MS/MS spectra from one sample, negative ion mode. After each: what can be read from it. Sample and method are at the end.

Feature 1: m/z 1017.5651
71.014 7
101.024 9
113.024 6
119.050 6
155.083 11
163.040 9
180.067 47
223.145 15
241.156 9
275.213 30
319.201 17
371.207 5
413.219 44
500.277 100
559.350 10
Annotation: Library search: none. No formula scored well. By mass alone: 155.083 C7H11N2O2-, 101.024 C4H5O3-, 71.014 C3H3O2-. Collision energy 27.5.

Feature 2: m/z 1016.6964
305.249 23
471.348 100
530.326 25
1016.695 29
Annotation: Ion formula probably C58H99NO11P-. Collision energy 27.5.

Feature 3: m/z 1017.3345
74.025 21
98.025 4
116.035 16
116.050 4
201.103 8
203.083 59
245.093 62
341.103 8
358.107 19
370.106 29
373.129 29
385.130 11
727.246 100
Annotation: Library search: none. No formula scored well. By mass alone: 116.035 C4H6NO3-, 74.025 C2H4NO2-. Collision energy 27.5.

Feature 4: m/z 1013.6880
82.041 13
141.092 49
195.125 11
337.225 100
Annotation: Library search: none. No formula scored well. By mass alone: 141.092 C8H13O2-, 82.041 C3H4N3-. Collision energy 27.5.

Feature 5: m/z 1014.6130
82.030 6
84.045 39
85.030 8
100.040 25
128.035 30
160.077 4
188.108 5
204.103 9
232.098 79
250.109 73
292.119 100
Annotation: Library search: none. No formula scored well. By mass alone: 128.035 C5H6NO3-, 100.040 C4H6NO2-, 84.045 C4H6NO-. Collision energy 27.5.

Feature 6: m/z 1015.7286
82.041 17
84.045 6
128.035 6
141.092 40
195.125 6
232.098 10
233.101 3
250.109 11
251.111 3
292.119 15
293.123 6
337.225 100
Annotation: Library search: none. No formula scored well. By mass alone: 141.092 C8H13O2-, 84.045 C4H6NO-, 82.041 C3H4N3-. Collision energy 27.5.

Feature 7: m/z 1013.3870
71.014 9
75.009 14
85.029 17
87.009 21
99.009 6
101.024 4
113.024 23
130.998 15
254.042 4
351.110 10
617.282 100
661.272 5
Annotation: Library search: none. No formula scored well. By mass alone: 113.024 C5H5O3-, 87.009 C3H3O3-, 85.029 C4H5O2-. Collision energy 27.5.

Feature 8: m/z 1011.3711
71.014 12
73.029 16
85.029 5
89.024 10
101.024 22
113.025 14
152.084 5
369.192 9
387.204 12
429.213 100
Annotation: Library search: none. No formula scored well. By mass alone: 113.025 C5H5O3-, 101.024 C4H5O3-, 73.029 C3H5O2-. Collision energy 27.5.

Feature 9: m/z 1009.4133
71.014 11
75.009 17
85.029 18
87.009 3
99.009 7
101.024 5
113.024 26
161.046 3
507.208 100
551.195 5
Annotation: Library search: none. No formula scored well. By mass alone: 113.024 C5H5O3-, 85.029 C4H5O2-, 75.009 C2H3O3-. Collision energy 27.5.

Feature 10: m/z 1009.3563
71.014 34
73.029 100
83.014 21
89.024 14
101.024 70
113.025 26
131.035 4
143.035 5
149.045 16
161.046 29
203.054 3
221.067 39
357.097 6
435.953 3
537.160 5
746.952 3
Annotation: Ion formula probably C47H61O24-. Collision energy 27.5.

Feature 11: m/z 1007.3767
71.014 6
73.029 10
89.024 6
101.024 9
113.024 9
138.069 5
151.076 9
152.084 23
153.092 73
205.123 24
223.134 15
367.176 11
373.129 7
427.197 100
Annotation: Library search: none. No formula scored well. By mass alone: 113.024 C5H5O3-, 101.024 C4H5O3-, 73.029 C3H5O2-. Collision energy 27.5.

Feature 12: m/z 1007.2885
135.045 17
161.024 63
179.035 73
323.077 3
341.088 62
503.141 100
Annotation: Fragments: 503.141 C21H27O14-, 179.035 C9H7O4-, 161.024 C9H5O3-. Ion formula probably C42H55O28-. Collision energy 27.5.

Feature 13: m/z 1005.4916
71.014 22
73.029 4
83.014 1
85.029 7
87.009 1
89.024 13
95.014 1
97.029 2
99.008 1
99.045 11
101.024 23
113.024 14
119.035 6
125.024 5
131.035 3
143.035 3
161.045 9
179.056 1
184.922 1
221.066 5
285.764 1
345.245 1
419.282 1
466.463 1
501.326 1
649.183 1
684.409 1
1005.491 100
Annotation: Likely formula C48H78O22 ([M-H]-, ion C48H77O22-). Collision energy 27.5.

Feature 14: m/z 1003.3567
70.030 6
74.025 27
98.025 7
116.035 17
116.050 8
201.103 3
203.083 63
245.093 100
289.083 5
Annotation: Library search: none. No formula scored well. By mass alone: 116.050 C8H6N-, 116.035 C4H6NO3-, 74.025 C2H4NO2-. Collision energy 27.5.

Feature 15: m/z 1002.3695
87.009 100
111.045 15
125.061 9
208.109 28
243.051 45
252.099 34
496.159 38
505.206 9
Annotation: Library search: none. No formula scored well. By mass alone: 125.061 C7H9O2-, 111.045 C6H7O2-, 87.009 C3H3O3-. Collision energy 27.5.

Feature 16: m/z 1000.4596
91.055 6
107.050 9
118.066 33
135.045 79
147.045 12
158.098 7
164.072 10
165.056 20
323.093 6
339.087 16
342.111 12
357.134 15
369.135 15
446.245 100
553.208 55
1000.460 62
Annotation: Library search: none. No formula scored well. By mass alone: 158.098 C11H12N-, 118.066 C8H8N-, 107.050 C7H7O-. Collision energy 27.5.

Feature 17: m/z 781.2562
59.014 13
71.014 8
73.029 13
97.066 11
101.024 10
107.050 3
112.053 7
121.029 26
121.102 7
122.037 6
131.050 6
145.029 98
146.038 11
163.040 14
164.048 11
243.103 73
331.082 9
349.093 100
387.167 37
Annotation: Ion formula probably C36H45O19-. Collision energy 27.5.

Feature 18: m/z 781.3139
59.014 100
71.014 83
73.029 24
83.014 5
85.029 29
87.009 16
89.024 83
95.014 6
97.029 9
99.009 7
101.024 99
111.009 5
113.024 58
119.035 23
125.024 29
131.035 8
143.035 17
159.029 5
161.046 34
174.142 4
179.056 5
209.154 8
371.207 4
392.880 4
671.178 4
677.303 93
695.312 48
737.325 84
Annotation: Peaks explained: 101.024 C4H5O3-, 59.014 C2H3O2-. Ion formula probably C34H53O20-. Collision energy 27.5.

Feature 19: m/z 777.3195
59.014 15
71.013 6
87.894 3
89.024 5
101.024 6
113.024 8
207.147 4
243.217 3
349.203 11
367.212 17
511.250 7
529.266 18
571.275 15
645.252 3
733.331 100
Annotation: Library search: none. No formula scored well. Mass differences fit CO2 to 733.331. By mass alone: 113.024 C5H5O3-, 101.024 C4H5O3-, 59.014 C2H3O2-. Collision energy 27.5.

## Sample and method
Source given for the study: Selaginella moellendorffii
Mass spectrometer: Q Exactive
Study: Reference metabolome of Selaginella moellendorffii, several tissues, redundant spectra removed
